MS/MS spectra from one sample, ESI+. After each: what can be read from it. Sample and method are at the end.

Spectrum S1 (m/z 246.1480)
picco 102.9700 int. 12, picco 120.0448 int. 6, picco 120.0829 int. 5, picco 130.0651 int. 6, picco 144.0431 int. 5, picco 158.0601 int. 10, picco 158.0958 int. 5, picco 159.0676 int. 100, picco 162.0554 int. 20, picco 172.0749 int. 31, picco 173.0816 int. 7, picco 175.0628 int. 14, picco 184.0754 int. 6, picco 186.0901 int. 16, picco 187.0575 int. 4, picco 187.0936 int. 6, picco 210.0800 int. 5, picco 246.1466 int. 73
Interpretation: Ranked ion formulas (unconfirmed): C15H20NO2+ (60% of fragment height). The first would be C15H19NO2 as [M+H]+. Under C15H20NO2+: main product ions: 184.0754 C12H10NO+, 172.0749 C11H10NO+, 162.0554 C9H8NO2+, 158.0958 C11H12N+, 158.0601 C10H8NO+, 130.0651 C9H8N+, 120.0448 C7H6NO+. RT = 5.0 min

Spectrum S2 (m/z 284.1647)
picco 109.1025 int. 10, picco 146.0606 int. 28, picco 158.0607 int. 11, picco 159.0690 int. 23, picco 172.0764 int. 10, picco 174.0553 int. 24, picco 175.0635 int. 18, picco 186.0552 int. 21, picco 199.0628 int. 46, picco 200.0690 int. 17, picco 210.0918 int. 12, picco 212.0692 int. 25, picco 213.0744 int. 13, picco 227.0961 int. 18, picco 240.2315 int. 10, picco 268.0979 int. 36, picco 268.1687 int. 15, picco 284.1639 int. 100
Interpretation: Reads as metal adduct ion. RT = 5.1 min

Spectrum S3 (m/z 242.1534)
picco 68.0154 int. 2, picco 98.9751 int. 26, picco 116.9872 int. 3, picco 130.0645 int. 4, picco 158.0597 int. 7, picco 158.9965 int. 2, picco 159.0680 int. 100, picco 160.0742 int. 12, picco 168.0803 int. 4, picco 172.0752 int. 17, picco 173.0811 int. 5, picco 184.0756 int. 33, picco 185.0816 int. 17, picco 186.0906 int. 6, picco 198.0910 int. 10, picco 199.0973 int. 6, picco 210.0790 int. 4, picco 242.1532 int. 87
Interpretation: Ranked ion formulas (unconfirmed): C16H20NO+ (54% of fragment height). The first would be C16H19NO as [M+H]+. Under C16H20NO+: peaks explained: 198.0910 C13H12NO+, 186.0906 C12H12NO+, 184.0756 C12H10NO+, 172.0752 C11H10NO+, 158.0597 C10H8NO+, 130.0645 C9H8N+. RT = 5.1 min

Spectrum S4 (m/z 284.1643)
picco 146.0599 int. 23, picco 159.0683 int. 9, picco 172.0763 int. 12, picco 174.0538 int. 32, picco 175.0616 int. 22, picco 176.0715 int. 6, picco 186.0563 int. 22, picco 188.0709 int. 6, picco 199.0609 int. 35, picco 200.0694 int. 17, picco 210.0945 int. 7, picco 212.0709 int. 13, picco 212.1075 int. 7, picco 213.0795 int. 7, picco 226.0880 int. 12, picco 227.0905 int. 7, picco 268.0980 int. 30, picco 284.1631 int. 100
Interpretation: Reads as metal adduct ion. RT = 5.1 min

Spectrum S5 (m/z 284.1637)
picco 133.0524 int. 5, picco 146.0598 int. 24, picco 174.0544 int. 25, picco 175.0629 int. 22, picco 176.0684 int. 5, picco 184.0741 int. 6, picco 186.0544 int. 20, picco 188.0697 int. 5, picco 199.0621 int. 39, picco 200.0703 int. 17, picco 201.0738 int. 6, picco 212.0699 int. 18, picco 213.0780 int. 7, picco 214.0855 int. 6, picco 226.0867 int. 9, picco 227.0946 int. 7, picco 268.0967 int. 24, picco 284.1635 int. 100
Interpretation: Reads as metal adduct ion. RT = 5.1 min

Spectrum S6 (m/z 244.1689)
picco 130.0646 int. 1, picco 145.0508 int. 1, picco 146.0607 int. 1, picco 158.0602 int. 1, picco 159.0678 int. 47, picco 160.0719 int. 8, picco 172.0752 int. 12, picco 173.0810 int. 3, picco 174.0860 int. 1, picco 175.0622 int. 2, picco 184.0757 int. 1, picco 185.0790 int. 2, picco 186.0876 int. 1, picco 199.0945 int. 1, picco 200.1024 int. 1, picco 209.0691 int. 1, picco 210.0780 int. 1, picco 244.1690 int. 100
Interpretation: C16H22NO+; most likely C16H21NO as [M+H]+. No structure assigned. A better scan would help confirm this. RT = 5.2 min.
Assigned peaks: 159.0678 C10H9NO+•; 172.0752 C11H10NO+ loss of C5H12; 244.1690 C16H22NO+ (precursor)
Ranked candidates for C16H21NO [M+H]+: HHQ, CCCCCCCc1cc(=O)c2ccccc2[nH]1 (18%); 2-(5-methylhexyl)-1H-quinolin-4-one, CC(C)CCCCc1cc(=O)c2ccccc2[nH]1 (16%); something else (66%)

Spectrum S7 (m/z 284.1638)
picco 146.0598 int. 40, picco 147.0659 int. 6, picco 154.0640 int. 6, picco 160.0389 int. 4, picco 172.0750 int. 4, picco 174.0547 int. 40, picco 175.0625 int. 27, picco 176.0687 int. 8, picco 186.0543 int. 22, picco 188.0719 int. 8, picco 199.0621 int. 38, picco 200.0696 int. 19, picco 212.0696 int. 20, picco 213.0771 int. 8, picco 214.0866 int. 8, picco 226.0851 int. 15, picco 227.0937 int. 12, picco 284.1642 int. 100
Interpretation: Ion formula probably C18H22NO2+. A better scan would help confirm this. RT = 5.2 min.
Assigned peaks: 146.0598 C9H8NO+ loss of C9H14O; 160.0389 C9H6NO2+ loss of C9H16; 172.0750 C11H10NO+ loss of C7H12O; 174.0547 C10H8NO2+ loss of C8H14; 175.0625 C10H9NO2+•; 186.0543 C11H8NO2+ loss of C7H14; 199.0621 C12H9NO2+•; 200.0696 C12H10NO2+ loss of C6H12; 212.0696 C13H10NO2+ loss of C5H12; 214.0866 C13H12NO2+ loss of C5H10; 226.0851 C14H12NO2+ loss of C4H10; 227.0937 C14H13NO2+•; 284.1642 C18H22NO2+ (precursor)

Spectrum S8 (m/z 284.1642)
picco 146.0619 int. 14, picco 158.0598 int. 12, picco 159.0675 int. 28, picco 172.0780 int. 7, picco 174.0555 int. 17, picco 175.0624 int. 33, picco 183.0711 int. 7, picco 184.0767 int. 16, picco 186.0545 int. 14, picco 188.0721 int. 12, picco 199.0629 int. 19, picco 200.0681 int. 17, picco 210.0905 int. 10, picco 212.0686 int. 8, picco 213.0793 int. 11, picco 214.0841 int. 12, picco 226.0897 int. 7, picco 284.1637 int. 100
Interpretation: Ranked ion formulas (unconfirmed): C18H22NO2+ (56% of fragment height). The first would be C18H21NO2 as [M+H]+. Under C18H22NO2+: fragment formulas: 210.0905 C14H12NO+, 186.0545 C11H8NO2+, 184.0767 C12H10NO+, 174.0555 C10H8NO2+, 158.0598 C10H8NO+. RT = 5.3 min

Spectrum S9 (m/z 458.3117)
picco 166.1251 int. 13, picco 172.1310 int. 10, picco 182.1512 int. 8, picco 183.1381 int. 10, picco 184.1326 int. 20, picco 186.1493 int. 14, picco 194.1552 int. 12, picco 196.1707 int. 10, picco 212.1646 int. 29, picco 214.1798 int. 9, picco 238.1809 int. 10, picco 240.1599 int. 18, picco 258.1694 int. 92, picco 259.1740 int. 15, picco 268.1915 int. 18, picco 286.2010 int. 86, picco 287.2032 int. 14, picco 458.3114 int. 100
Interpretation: Ranked ion formulas (unconfirmed): C24H44NO7+ (71% of fragment height). RT = 5.5 min

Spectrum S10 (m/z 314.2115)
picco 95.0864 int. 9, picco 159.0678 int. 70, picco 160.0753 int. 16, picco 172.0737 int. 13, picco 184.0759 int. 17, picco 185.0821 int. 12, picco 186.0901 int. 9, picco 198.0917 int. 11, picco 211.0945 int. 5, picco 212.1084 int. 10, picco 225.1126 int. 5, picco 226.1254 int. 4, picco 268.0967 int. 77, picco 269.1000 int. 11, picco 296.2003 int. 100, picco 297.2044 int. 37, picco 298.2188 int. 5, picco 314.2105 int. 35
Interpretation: Ion formula probably C20H28NO2+. RT = 5.5 min.
Assigned peaks: 95.0864 C7H11+; 159.0678 C10H9NO+•; 160.0753 C10H10NO+ loss of C10H18O; 184.0759 C12H10NO+ loss of C8H18O; 198.0917 C13H12NO+ loss of C7H16O; 296.2003 C20H26NO+ loss of H2O; 314.2105 C20H28NO2+ (precursor)
Ranked candidates for C20H27NO2 [M+H]+: CCCCCCCC=CC(O)Cc1cc(=O)c2ccccc2[nH]1 (in silico) (10%); something else (90%)

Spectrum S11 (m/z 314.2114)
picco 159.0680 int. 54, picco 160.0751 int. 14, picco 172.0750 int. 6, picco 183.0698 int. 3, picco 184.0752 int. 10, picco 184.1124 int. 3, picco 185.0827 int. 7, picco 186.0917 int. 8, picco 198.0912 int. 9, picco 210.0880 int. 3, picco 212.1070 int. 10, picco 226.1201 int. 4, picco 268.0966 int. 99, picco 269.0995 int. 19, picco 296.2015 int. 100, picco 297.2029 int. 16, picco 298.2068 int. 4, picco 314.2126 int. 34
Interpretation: Ion formula probably C20H28NO2+. RT = 5.5 min.
Assigned peaks: 159.0680 C10H9NO+•; 160.0751 C10H10NO+ loss of C10H18O; 172.0750 C11H10NO+ loss of C9H18O; 184.0752 C12H10NO+ loss of C8H18O; 186.0917 C12H12NO+ loss of C8H16O; 198.0912 C13H12NO+ loss of C7H16O; 212.1070 C14H14NO+ loss of C6H14O; 296.2015 C20H26NO+ loss of H2O; 314.2126 C20H28NO2+ (precursor)
Ranked candidates for C20H27NO2 [M+H]+: CCCCCCCC=CC(O)Cc1cc(=O)c2ccccc2[nH]1 (in silico) (10%); something else (90%)

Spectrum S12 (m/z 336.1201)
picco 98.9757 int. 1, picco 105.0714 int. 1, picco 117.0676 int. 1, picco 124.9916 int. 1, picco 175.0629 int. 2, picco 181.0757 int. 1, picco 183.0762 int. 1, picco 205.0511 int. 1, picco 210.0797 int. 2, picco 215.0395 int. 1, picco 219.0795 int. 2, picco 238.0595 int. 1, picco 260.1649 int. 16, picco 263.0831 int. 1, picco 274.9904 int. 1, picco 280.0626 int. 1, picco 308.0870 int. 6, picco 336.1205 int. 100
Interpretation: Ion formula probably C18H19NNaO4+. A better scan would help confirm this. RT = 5.5 min

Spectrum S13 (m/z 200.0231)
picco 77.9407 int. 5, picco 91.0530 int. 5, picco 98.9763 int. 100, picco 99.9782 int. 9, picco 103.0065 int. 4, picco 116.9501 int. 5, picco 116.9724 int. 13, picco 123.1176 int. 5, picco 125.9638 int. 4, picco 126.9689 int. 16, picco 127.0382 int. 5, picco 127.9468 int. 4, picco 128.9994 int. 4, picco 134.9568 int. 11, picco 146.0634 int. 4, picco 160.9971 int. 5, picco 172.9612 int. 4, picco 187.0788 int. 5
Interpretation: Reads as inorganic or metal-containing ion. RT = 5.5 min

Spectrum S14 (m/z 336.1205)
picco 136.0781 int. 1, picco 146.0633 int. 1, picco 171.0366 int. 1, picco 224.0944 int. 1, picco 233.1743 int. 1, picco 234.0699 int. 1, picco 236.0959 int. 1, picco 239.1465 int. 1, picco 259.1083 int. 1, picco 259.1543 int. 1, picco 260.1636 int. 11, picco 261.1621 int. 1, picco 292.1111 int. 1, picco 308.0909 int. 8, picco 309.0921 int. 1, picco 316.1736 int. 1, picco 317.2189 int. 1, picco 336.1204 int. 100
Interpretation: Ion formula probably C18H19NNaO4+. A better scan would help confirm this. RT = 5.6 min

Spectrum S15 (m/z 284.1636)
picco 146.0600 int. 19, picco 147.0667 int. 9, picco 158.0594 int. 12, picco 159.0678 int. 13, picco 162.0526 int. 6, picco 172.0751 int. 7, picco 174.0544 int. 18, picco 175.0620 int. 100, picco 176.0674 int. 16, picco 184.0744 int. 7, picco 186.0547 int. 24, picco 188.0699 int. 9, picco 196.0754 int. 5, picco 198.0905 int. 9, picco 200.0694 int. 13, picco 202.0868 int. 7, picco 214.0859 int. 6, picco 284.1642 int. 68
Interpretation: The ion is C18H22NO2+. A better scan would help confirm this. RT = 5.6 min.
Assigned peaks: 146.0600 C9H8NO+ loss of C9H14O; 158.0594 C10H8NO+ loss of C8H14O; 159.0678 C10H9NO+•; 172.0751 C11H10NO+ loss of C7H12O; 174.0544 C10H8NO2+ loss of C8H14; 175.0620 C10H9NO2+•; 186.0547 C11H8NO2+ loss of C7H14; 188.0699 C11H10NO2+ loss of C7H12; 196.0754 C13H10NO+ loss of C5H12O; 198.0905 C13H12NO+ loss of C5H10O; 200.0694 C12H10NO2+ loss of C6H12; 202.0868 C12H12NO2+ loss of C6H10; 214.0859 C13H12NO2+ loss of C5H10; 284.1642 C18H22NO2+ (precursor)
Ranked candidates for C18H21NO2 [M+H]+: CCCCCC=CC=Cc1cc(=O)c2ccccc2n1O (in silico) (15%); something else (85%)

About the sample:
Source: Pseudomonas aeruginosa
MS platform: impact
Sample metadata: time: 72 h; setting: static 24-well plate, 37 C; medium: Romling artificial sputum medium; strain: PAO1; porcine gastric mucin % w/v: 0.5
Dataset: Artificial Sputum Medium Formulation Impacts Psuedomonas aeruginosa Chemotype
